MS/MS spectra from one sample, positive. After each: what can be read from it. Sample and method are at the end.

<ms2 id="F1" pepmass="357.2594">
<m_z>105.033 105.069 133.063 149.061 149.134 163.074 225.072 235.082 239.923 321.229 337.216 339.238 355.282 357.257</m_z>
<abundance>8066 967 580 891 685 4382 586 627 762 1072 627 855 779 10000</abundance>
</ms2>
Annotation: Small ions: 105.069 C8H9+. No formula scored well. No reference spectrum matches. Eluted at 6.5 min.

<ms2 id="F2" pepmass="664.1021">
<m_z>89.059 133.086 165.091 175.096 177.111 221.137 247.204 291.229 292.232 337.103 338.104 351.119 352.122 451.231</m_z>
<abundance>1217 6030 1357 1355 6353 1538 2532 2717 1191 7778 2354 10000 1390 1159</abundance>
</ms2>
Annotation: Small ions: 133.086 C6H13O3+, 89.059 C4H9O2+. No formula scored well. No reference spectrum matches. Eluted at 6.8 min.

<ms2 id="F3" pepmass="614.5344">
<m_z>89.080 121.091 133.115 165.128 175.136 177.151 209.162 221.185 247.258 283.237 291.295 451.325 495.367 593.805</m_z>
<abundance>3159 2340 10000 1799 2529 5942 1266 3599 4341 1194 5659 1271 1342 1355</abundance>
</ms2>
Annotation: Small ions: 165.128 C11H17O+. No formula scored well. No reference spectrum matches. Eluted at 6.8 min.

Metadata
Organism or sample type: Homo sapiens
Acquired on: maXis
Study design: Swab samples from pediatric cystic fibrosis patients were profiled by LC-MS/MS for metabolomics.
Clinical group: pediatric cystic fibrosis
Method: maXis LC-MS/MS
Title: Pediatric CF samples
MassIVE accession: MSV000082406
